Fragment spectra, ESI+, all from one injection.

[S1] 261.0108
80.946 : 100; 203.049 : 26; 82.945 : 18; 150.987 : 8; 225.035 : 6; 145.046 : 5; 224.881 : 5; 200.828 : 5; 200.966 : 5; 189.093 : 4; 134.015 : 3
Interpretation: Likely inorganic or metal-containing ion. This scan alone may not settle the call. It comes off at 0.3 min.

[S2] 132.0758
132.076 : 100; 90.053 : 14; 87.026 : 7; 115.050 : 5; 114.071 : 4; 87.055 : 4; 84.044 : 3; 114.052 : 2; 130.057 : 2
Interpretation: Composition C4H10N3O2+; not identified further. This scan alone may not settle the call. It comes off at 0.3 min.

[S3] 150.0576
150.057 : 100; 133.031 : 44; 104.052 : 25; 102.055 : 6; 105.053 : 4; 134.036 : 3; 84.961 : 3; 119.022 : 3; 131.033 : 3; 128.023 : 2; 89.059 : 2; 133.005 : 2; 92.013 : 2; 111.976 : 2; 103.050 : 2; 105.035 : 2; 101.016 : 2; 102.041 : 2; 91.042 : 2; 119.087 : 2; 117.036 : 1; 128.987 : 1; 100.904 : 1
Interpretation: Likely Methionine, CSCCC(N)C(=O)O (C5H11NO2S, [M+H]+). Class: Carboxylic acids and derivatives. This scan alone may not settle the call. It comes off at 0.3 min.
Fragment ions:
  150.057: C5H12NO2S+ precursor
  133.031: C5H9O2S+ (loss of NH3)
  104.052: C4H10NS+ (loss of CH2O2)
  102.055: C4H8NO2+ (loss of CH4S)
  89.059: C4H9O2+ (loss of CH3NS)
Possible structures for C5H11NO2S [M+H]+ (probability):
  Methionine, CSCCC(N)C(=O)O (0.79)
  other (0.21)

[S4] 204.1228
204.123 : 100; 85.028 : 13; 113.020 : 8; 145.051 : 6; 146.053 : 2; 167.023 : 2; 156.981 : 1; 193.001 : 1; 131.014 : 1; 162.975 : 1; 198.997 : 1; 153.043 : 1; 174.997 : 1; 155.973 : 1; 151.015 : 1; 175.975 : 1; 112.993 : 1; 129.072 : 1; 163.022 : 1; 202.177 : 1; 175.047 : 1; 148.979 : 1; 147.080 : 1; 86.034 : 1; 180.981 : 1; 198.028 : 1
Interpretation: Composition C9H18NO4+; not identified further. This scan alone may not settle the call. It comes off at 0.4 min.

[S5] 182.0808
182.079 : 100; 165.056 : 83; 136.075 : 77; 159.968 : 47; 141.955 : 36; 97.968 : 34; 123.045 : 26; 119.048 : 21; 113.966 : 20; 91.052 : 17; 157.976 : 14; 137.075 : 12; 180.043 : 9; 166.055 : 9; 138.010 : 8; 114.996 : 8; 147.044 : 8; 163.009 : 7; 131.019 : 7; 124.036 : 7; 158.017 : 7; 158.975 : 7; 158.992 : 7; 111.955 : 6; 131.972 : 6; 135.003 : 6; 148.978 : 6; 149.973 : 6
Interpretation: Likely Tyrosine, NC(Cc1ccc(O)cc1)C(=O)O (C9H11NO3, [M+H]+). Class: Carboxylic acids and derivatives. It comes off at 0.4 min.
Fragment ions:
  182.079: C9H12NO3+ precursor
  165.056: C9H9O3+ (loss of NH3)
  147.044: C9H7O2+ (loss of H2O + NH3)
  136.075: C8H10NO+ tyrosine immonium
  123.045: C7H7O2+ (loss of C2H5NO)
  119.048: C8H7O+ (loss of CH5NO2)
Possible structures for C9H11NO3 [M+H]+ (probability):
  Tyrosine, NC(Cc1ccc(O)cc1)C(=O)O (0.90)
  other (0.10)

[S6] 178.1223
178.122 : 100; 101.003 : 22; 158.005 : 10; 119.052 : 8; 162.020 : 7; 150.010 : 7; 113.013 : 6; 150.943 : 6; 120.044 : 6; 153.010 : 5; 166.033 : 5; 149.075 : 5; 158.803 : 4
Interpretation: Tentative composition C11H16NO+. This scan alone may not settle the call. It comes off at 0.4 min.

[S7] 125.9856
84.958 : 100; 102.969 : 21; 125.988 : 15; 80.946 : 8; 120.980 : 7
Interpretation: Probably not a sample metabolite as such: calcium adduct ion, CaC3H4NO2+. It comes off at 0.4 min.

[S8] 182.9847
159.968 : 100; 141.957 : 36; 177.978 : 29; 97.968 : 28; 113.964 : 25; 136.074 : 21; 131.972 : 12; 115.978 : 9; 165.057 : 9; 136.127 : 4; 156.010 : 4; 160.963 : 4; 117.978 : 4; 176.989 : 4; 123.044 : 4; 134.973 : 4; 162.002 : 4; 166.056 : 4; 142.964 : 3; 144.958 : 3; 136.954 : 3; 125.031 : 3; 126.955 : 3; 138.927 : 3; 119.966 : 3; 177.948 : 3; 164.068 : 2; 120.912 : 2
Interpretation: Likely inorganic or metal-containing ion. It comes off at 0.5 min.

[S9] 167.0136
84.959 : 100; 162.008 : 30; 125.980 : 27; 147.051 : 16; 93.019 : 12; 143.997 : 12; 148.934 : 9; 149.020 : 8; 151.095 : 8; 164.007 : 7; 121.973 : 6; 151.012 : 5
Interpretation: Likely inorganic or metal-containing ion. This scan alone may not settle the call. It comes off at 0.5 min.

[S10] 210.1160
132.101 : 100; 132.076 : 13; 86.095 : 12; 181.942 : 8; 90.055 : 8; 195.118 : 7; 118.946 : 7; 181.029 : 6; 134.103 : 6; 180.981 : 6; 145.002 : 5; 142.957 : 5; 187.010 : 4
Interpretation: Formula candidates: C8H20NO3S+, score 0.27. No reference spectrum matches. It comes off at 0.5 min.

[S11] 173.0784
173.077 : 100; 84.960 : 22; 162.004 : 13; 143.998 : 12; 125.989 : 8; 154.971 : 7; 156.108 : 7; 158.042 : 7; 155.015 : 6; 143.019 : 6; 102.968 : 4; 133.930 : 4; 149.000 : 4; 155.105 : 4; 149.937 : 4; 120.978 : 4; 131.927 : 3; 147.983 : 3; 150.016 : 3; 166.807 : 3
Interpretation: Likely inorganic or metal-containing ion. This scan alone may not settle the call. It comes off at 0.6 min.

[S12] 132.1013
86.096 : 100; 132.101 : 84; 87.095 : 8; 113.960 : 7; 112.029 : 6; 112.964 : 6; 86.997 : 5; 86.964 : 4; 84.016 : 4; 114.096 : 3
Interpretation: Ion C6H14NO2+, likely [M+H]+ of C6H13NO2; structure open. Class: Carboxylic acids and derivatives. This scan alone may not settle the call. It comes off at 0.6 min.
Fragment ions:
  132.101: C6H14NO2+ precursor
  86.096: C5H12N+ (loss of CH2O2)
Possible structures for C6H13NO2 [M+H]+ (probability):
  2-(propylamino)propanoic acid, CCCNC(C)C(=O)O (0.08)
  Leucine, CC(C)CC(N)C(=O)O (0.07)
  other (0.85)

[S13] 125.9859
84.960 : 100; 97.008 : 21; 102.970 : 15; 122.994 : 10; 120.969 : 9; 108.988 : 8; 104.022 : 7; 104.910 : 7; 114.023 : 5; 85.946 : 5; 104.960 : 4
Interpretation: Probably not a sample metabolite as such: calcium adduct ion, CaC3H4NO2+. This scan alone may not settle the call. It comes off at 1.0 min.

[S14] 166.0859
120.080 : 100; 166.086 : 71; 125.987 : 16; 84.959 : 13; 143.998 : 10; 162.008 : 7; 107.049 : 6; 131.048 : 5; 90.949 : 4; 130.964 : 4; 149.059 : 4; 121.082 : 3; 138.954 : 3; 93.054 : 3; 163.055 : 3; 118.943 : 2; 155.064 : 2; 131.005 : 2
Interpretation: Ion C9H12NO2+, likely [M+H]+ of C9H11NO2; structure open. This scan alone may not settle the call. It comes off at 1.1 min.
Fragment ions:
  166.086: C9H12NO2+ precursor
  149.059: C9H9O2+ (loss of NH3)
  131.048: C9H7O+ (loss of H2O + NH3)
  120.080: C8H10N+ (loss of CH2O2)
  107.049: C7H7O+ (loss of C2H5NO)
Possible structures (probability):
  Phenylalanine, NC(Cc1ccccc1)C(=O)O as [M+H]+ (0.12)
  Cinnamic acid, O=C(O)C=Cc1ccccc1 as [M+NH4]+ (0.05)
  other (0.83)

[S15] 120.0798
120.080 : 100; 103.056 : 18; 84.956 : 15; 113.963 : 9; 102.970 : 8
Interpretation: Tentative composition C8H10N+. This scan alone may not settle the call. It comes off at 1.1 min.

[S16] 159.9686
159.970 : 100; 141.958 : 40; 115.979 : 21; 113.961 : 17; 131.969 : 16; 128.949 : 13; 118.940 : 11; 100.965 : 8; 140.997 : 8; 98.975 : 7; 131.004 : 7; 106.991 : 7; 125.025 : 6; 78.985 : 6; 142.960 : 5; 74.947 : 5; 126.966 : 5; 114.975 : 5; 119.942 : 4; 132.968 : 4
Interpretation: Tentative composition C4H2NO4S+. This scan alone may not settle the call. It comes off at 1.3 min.

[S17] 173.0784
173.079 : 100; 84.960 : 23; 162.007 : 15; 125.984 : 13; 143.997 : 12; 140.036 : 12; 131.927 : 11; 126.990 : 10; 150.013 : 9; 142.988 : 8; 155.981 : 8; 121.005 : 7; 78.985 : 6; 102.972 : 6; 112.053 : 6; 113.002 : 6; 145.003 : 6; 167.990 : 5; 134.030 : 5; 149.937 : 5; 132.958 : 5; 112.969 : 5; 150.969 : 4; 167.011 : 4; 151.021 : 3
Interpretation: Likely inorganic or metal-containing ion. This scan alone may not settle the call. It comes off at 1.4 min.

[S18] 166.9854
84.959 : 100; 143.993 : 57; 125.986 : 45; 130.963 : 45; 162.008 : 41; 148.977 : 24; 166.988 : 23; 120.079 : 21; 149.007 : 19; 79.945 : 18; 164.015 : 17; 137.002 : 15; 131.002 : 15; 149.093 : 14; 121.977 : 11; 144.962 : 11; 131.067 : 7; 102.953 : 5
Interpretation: Likely inorganic or metal-containing ion. This scan alone may not settle the call. It comes off at 1.4 min.

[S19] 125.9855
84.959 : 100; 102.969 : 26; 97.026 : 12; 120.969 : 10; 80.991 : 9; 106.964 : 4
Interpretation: Probably not a sample metabolite as such: calcium adduct ion, CaC3H4NO2+. This scan alone may not settle the call. It comes off at 1.5 min.

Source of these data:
Mass spectrometer: maXis
This injection: run type: pooled QC
Dataset: CalTech murine model autism study
Repository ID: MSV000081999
